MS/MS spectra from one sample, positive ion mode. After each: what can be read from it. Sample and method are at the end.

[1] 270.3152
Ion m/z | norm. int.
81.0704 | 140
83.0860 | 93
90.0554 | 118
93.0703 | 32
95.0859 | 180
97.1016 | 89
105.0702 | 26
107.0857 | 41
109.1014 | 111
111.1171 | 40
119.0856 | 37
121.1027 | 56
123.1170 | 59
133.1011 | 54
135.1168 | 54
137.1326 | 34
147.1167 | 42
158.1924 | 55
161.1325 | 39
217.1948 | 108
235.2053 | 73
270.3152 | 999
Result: Tentative composition C18H40N+. Retention 5.2 min.

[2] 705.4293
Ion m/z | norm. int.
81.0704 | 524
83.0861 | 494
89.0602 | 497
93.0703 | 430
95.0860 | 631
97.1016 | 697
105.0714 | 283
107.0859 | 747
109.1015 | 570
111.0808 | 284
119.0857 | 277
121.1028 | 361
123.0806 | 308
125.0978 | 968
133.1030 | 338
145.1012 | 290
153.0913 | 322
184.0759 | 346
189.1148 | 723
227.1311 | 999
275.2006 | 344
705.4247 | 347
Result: Low-mass fragments fit 145.1012 C11H13+, 119.0857 C9H11+, 111.0808 C7H11O+, 109.1015 C8H13+, 107.0859 C8H11+, 97.1016 C7H13+, 95.0860 C7H11+, 93.0703 C7H9+, 89.0602 C4H9O2+, 83.0861 C6H11+, 81.0704 C6H9+. Possible markers: 89.0602 (polyethylene glycol unit). Retention 5.2 min.

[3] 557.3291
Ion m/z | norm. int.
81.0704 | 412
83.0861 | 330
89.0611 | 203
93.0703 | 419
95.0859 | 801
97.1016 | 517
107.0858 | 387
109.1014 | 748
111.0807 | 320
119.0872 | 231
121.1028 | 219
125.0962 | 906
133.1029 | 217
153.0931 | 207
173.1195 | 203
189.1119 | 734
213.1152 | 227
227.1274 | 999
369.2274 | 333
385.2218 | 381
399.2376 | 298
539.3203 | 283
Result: Neutral losses: H2O to 539.3203. Low-mass fragments fit 111.0807 C7H11O+, 109.1014 C8H13+, 107.0858 C8H11+, 97.1016 C7H13+, 95.0859 C7H11+, 93.0703 C7H9+, 83.0861 C6H11+, 81.0704 C6H9+. Retention 5.2 min.

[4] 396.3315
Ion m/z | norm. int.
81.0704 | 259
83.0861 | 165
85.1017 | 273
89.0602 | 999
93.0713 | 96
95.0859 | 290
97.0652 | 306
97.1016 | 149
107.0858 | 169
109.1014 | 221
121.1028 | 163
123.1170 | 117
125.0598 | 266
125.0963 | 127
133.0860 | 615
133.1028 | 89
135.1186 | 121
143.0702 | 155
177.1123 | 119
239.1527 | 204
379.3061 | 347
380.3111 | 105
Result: Likely formula C20H42O6 ([M+NH4]+, ion C20H46NO6+). Likely class: Organooxygen compounds. This scan alone may not settle the call. Estimated probability 0.90. Retention 5.3 min.
Possible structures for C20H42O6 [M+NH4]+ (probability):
  2-[2-[2-[2-(2-decoxyethoxy)ethoxy]ethoxy]ethoxy]ethanol, CCCCCCCCCCOCCOCCOCCOCCOCCO (0.40)
  CCCCCCC(C)CCOCCOCCOCCOCCOCCO (0.07)
  CCC(C)CCCCCCOCCOCCOCCOCCOCCO (0.06)
  CC(C)CCCC(C)CCOCCOCCOCCOCCOCCO (0.04)
  CC(C)CCCCCCCOCCOCCOCCOCCOCCO (0.03)
  something else (0.40)
Peak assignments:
  m/z 81.0704 C6H9+
  m/z 83.0861 C6H11+
  m/z 85.1017 C6H13+
  m/z 89.0602 C4H9O2+
  m/z 95.0859 C7H11+
  m/z 97.0652 C6H9O+
  m/z 97.1016 C7H13+
  m/z 107.0858 C8H11+
  m/z 109.1014 C8H13+
  m/z 123.1170 C9H15+
  m/z 125.0598 C7H9O2+
  m/z 133.0860 C6H13O3+
  m/z 143.0702 C7H11O3+
  m/z 177.1123 C8H17O4+
  m/z 379.3061 C20H43O6+

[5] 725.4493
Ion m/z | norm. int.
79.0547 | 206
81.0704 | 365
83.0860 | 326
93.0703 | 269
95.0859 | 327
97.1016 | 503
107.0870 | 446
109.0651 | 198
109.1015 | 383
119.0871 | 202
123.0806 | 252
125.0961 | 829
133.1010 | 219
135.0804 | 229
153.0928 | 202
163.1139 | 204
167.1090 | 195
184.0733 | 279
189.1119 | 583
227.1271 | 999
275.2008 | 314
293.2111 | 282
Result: Low-mass fragments fit 133.1010 C10H13+, 109.1015 C8H13+, 109.0651 C7H9O+, 97.1016 C7H13+, 95.0859 C7H11+, 93.0703 C7H9+, 83.0860 C6H11+, 81.0704 C6H9+, 79.0547 C6H7+. Retention 5.2 min.

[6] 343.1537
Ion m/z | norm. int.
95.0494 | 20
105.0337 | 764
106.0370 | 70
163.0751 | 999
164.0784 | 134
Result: [M+H]+ of C20H22O5; best candidate, uncertain: Di(propylene glycol) dibenzoate, CC(COCC(C)OC(=O)c1ccccc1)OC(=O)c1ccccc1. Likely class: Benzene and substituted derivatives. Estimated probability 0.61. Retention 5.3 min.
Possible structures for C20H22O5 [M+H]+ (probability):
  Di(propylene glycol) dibenzoate, CC(COCC(C)OC(=O)c1ccccc1)OC(=O)c1ccccc1 (0.61)
  2-(2-benzoyloxypropoxy)propyl benzoate, CC(COC(=O)c1ccccc1)OCC(C)OC(=O)c1ccccc1 (0.11)
  3-(3-benzoyloxypropoxy)propyl benzoate, O=C(OCCCOCCCOC(=O)c1ccccc1)c1ccccc1 (0.10)
  2-(1-benzoyloxypropan-2-yloxy)propyl benzoate, CC(COC(=O)c1ccccc1)OC(C)COC(=O)c1ccccc1 (0.09)
  something else (0.09)
Peak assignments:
  m/z 105.0337 C7H5O+
  m/z 163.0751 C10H11O2+

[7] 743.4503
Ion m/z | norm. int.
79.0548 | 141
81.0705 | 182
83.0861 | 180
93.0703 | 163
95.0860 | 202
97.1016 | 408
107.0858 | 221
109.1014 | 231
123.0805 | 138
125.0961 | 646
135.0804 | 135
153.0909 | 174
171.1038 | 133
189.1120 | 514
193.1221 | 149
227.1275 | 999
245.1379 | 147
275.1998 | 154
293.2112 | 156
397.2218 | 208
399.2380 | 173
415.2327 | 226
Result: Low-mass fragments fit 109.1014 C8H13+, 107.0858 C8H11+, 97.1016 C7H13+, 95.0860 C7H11+, 93.0703 C7H9+, 83.0861 C6H11+, 81.0705 C6H9+, 79.0548 C6H7+. Tentative formulas, best first: C46H63O8+ (100% of fragment height). Retention 5.2 min.

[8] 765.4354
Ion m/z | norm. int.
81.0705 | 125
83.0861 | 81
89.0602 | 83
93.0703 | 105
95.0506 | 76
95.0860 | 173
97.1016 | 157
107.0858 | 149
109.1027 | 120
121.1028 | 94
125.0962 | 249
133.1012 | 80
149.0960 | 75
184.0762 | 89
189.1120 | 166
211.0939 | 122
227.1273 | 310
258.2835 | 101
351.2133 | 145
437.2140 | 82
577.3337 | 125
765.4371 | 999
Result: Low-mass fragments fit 133.1012 C10H13+, 107.0858 C8H11+, 97.1016 C7H13+, 95.0860 C7H11+, 93.0703 C7H9+, 89.0602 C4H9O2+, 83.0861 C6H11+, 81.0705 C6H9+. Possible markers: 89.0602 (polyethylene glycol unit). Retention 5.2 min.

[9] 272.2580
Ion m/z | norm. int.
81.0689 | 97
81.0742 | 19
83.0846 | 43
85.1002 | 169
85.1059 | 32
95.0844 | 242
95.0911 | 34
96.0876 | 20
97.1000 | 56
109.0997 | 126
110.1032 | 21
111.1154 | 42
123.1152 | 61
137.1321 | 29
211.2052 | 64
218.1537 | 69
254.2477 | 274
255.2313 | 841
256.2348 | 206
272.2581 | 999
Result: Tentative composition C16H34NO2+. This scan alone may not settle the call. Estimated probability 0.77. Retention 5.3 min.
Peak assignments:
  m/z 211.2052 C14H27O+
  m/z 254.2477 C16H32NO+
  m/z 255.2313 C16H31O2+
  m/z 272.2581 C16H34NO2+ (precursor)

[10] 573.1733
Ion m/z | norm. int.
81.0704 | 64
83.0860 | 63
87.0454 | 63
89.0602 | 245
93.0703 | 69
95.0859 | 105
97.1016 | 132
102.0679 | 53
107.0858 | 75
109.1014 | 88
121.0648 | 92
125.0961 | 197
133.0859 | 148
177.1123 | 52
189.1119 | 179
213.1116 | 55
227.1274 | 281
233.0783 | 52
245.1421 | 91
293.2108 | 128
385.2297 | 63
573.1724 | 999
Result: Likely formula C30H30O10 ([M+Na]+, ion C30H30NaO10+). Another ion of the same compound would help confirm this. Estimated probability 0.84. Retention 5.3 min.
Peak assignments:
  m/z 81.0704 C6H9+
  m/z 83.0860 C6H11+
  m/z 89.0602 C4H9O2+
  m/z 93.0703 C7H9+
  m/z 95.0859 C7H11+
  m/z 97.1016 C7H13+
  m/z 107.0858 C8H11+
  m/z 109.1014 C8H13+
  m/z 121.0648 C8H9O+
  m/z 133.0859 C6H13O3+
  m/z 177.1123 C8H17O4+
  m/z 189.1119 C9H17O4+
  m/z 213.1116 C11H17O4+
  m/z 227.1274 C12H19O4+
  m/z 233.0783 C11H14NaO4+
  m/z 573.1724 C30H30NaO10+ (precursor)

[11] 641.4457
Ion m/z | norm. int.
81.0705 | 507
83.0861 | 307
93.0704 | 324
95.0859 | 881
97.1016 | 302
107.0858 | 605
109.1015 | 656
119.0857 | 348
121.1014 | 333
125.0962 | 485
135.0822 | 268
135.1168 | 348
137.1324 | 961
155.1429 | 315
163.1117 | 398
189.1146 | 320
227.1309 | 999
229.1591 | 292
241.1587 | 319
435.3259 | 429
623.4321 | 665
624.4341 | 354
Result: Low-mass fragments fit 137.1324 C10H17+, 135.1168 C10H15+, 119.0857 C9H11+, 109.1015 C8H13+, 107.0858 C8H11+, 97.1016 C7H13+, 95.0859 C7H11+, 93.0704 C7H9+, 83.0861 C6H11+, 81.0705 C6H9+. Retention 5.2 min.

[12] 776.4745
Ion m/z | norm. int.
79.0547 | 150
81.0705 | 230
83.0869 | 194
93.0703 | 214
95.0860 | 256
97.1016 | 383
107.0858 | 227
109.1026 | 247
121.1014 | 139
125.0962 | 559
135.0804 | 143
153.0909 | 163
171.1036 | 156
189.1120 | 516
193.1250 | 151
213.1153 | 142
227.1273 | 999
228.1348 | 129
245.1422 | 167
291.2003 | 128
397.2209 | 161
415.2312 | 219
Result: Low-mass fragments fit 107.0858 C8H11+, 97.1016 C7H13+, 95.0860 C7H11+, 93.0703 C7H9+, 81.0705 C6H9+, 79.0547 C6H7+. Retention 5.2 min.

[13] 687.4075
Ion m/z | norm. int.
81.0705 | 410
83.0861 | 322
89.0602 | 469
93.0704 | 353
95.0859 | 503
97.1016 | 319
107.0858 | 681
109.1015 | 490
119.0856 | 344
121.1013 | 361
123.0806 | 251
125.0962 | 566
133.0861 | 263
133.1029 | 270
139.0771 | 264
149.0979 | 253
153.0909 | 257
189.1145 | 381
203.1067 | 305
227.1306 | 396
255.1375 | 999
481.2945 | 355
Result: Low-mass fragments fit 133.0861 C6H13O3+, 119.0856 C9H11+, 109.1015 C8H13+, 107.0858 C8H11+, 97.1016 C7H13+, 95.0859 C7H11+, 93.0704 C7H9+, 89.0602 C4H9O2+, 83.0861 C6H11+, 81.0705 C6H9+. Possible markers: 133.0861 (polyethylene glycol unit), 89.0602 (polyethylene glycol unit). Retention 5.2 min.

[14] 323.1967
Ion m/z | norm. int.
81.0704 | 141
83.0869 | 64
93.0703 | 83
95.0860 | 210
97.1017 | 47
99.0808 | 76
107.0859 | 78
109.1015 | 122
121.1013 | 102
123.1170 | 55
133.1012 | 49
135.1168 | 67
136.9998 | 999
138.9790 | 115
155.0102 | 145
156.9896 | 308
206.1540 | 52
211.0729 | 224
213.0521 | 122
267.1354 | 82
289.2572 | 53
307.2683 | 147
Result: [M+H]+ of C15H31O5P; best candidate, uncertain: butyl 3-dibutoxyphosphorylpropanoate, CCCCOC(=O)CCP(=O)(OCCCC)OCCCC. This scan alone may not settle the call. Estimated probability 0.60. Retention 5.2 min.
Possible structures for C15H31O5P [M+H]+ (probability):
  butyl 3-dibutoxyphosphorylpropanoate, CCCCOC(=O)CCP(=O)(OCCCC)OCCCC (0.60)
  something else (0.40)
Peak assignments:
  m/z 81.0704 C6H9+
  m/z 93.0703 C7H9+
  m/z 95.0860 C7H11+
  m/z 97.1017 C7H13+
  m/z 99.0808 C6H11O+
  m/z 107.0859 C8H11+
  m/z 109.1015 C8H13+
  m/z 123.1170 C9H15+
  m/z 133.1012 C10H13+
  m/z 135.1168 C10H15+
  m/z 136.9998 C3H6O4P+
  m/z 138.9790 C2H4O5P+
  m/z 155.0102 C3H8O5P+
  m/z 211.0729 C7H16O5P+
  m/z 267.1354 C11H24O5P+

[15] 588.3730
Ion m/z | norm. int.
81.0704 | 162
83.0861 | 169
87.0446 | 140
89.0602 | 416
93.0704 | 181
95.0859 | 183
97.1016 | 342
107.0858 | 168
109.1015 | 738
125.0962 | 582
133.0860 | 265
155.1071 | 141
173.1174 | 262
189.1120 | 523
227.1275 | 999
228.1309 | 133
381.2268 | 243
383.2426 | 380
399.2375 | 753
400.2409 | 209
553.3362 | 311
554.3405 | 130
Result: Tentative composition C30H54NO10+. Retention 5.3 min.
Peak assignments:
  m/z 81.0704 C6H9+
  m/z 83.0861 C6H11+
  m/z 87.0446 C4H7O2+
  m/z 89.0602 C4H9O2+
  m/z 93.0704 C7H9+
  m/z 95.0859 C7H11+
  m/z 97.1016 C7H13+
  m/z 107.0858 C8H11+
  m/z 109.1015 C8H13+
  m/z 133.0860 C6H13O3+
  m/z 155.1071 C9H15O2+
  m/z 173.1174 C9H17O3+
  m/z 189.1120 C9H17O4+
  m/z 227.1275 C12H19O4+
  m/z 381.2268 C21H33O6+
  m/z 383.2426 C21H35O6+
  m/z 399.2375 C21H35O7+
  m/z 553.3362 C30H49O9+

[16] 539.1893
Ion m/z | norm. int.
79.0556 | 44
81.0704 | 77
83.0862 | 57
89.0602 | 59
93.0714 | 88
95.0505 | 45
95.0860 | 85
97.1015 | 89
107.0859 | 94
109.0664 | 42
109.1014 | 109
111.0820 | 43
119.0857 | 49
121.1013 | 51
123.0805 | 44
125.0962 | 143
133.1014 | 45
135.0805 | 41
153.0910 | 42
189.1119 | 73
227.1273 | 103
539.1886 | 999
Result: Likely formula C27H32O10 ([M+Na]+, ion C27H32NaO10+). Likely class: Benzene and substituted derivatives. Another ion of the same compound would help confirm this. Estimated probability 0.87. Retention 5.2 min.
Peak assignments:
  m/z 81.0704 C6H9+
  m/z 83.0862 C6H11+
  m/z 89.0602 C4H9O2+
  m/z 95.0860 C7H11+
  m/z 97.1015 C7H13+
  m/z 107.0859 C8H11+
  m/z 109.1014 C8H13+
  m/z 119.0857 C9H11+
  m/z 133.1014 C10H13+
  m/z 153.0910 C9H13O2+
  m/z 189.1119 C9H17O4+
  m/z 227.1273 C12H19O4+
  m/z 539.1886 C27H32NaO10+ (precursor)

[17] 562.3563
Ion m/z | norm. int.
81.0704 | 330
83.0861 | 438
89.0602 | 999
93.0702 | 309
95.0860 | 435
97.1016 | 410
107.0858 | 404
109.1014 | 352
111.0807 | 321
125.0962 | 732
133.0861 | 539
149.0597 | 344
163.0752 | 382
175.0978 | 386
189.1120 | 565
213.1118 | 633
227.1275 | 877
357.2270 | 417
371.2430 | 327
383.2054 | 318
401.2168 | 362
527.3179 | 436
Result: Tentative composition C28H52NO10+. Retention 5.3 min.
Peak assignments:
  m/z 81.0704 C6H9+
  m/z 83.0861 C6H11+
  m/z 89.0602 C4H9O2+
  m/z 93.0702 C7H9+
  m/z 95.0860 C7H11+
  m/z 97.1016 C7H13+
  m/z 107.0858 C8H11+
  m/z 109.1014 C8H13+
  m/z 111.0807 C7H11O+
  m/z 133.0861 C6H13O3+
  m/z 149.0597 C9H9O2+
  m/z 163.0752 C10H11O2+
  m/z 189.1120 C9H17O4+
  m/z 213.1118 C11H17O4+
  m/z 227.1275 C12H19O4+
  m/z 357.2270 C19H33O6+
  m/z 371.2430 C20H35O6+
  m/z 401.2168 C20H33O8+

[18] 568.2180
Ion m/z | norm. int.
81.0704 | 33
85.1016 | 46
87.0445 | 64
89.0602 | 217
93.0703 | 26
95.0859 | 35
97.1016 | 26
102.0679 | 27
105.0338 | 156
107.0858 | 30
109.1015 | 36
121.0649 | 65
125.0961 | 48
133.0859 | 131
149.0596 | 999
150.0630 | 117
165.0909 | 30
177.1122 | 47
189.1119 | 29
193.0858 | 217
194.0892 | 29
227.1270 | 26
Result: Likely formula C30H30O10 ([M+NH4]+, ion C30H34NO10+). Estimated probability 0.88. Retention 5.3 min.
Possible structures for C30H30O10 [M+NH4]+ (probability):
  O=C(OCCOCCOC(=O)c1ccccc1C(=O)OCCOCCOC(=O)c1ccccc1)c1ccccc1 (in silico) (0.18)
  something else (0.82)
Peak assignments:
  m/z 85.1016 C6H13+
  m/z 87.0445 C4H7O2+
  m/z 89.0602 C4H9O2+
  m/z 105.0338 C7H5O+
  m/z 121.0649 C8H9O+
  m/z 133.0859 C6H13O3+
  m/z 149.0596 C9H9O2+
  m/z 177.1122 C8H17O4+
  m/z 193.0858 C11H13O3+

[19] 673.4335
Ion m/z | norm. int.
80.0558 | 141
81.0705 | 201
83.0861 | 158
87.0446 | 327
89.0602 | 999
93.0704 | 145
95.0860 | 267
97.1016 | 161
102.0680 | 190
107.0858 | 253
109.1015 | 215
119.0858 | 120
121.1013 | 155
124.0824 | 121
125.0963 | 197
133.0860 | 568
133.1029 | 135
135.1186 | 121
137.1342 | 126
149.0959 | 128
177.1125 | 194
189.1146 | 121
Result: Low-mass fragments fit 133.0860 C6H13O3+, 119.0858 C9H11+, 109.1015 C8H13+, 107.0858 C8H11+, 97.1016 C7H13+, 95.0860 C7H11+, 93.0704 C7H9+, 89.0602 C4H9O2+, 87.0446 C4H7O2+, 83.0861 C6H11+, 81.0705 C6H9+. Possible markers: 133.0860 (polyethylene glycol unit), 89.0602 (polyethylene glycol unit). Retention 5.3 min.

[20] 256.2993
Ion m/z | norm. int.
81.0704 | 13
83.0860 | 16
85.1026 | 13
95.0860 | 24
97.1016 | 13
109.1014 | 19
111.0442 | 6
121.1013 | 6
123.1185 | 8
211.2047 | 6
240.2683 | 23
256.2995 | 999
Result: Composition C17H38N+; not identified further. Retention 5.3 min.

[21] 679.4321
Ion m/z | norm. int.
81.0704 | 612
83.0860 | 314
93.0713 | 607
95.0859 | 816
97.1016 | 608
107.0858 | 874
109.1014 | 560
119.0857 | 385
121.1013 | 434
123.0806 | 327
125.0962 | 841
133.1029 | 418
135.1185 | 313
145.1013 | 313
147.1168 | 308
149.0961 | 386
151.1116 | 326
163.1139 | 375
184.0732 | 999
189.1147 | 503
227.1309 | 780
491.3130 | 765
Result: Low-mass fragments fit 147.1168 C11H15+, 145.1013 C11H13+, 119.0857 C9H11+, 109.1014 C8H13+, 107.0858 C8H11+, 97.1016 C7H13+, 95.0859 C7H11+, 83.0860 C6H11+, 81.0704 C6H9+. Retention 5.2 min.

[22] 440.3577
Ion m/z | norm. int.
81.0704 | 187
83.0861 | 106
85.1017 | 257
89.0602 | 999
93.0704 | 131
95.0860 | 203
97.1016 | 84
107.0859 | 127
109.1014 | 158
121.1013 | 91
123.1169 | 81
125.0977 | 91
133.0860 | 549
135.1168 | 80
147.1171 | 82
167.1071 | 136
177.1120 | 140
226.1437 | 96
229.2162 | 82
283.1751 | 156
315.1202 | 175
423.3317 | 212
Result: Tentatively CCCCCCCCCCOCCOCCOCCOCCOCCOCCO or a related isomer (C22H46O7, [M+NH4]+). Likely class: Organooxygen compounds. Estimated probability 0.51. Retention 5.3 min.
Possible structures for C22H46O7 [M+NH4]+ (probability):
  CCCCCCCCCCOCCOCCOCCOCCOCCOCCO (0.44)
  CC(C)CCCCCCCOCCOCCOCCOCCOCCOCCO (0.05)
  something else (0.51)
Peak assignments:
  m/z 81.0704 C6H9+
  m/z 83.0861 C6H11+
  m/z 85.1017 C6H13+
  m/z 89.0602 C4H9O2+
  m/z 93.0704 C7H9+
  m/z 95.0860 C7H11+
  m/z 97.1016 C7H13+
  m/z 107.0859 C8H11+
  m/z 109.1014 C8H13+
  m/z 123.1169 C9H15+
  m/z 133.0860 C6H13O3+
  m/z 135.1168 C10H15+
  m/z 147.1171 C11H15+
  m/z 167.1071 C10H15O2+
  m/z 177.1120 C8H17O4+
  m/z 226.1437 C12H20NO3+
  m/z 229.2162 C14H29O2+
  m/z 283.1751 C12H27O7+
  m/z 423.3317 C22H47O7+

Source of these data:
Organism listed for the study: Bike
Instrument: Q Exactive
Study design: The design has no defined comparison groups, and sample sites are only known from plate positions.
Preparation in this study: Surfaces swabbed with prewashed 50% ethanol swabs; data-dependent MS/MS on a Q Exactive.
Material: swab of bike, helmet or lock surface
Setting: bike and helmet surfaces
Extract: 50% ethanol swab
Data set: Wide MS Course Human Habitat Group 1
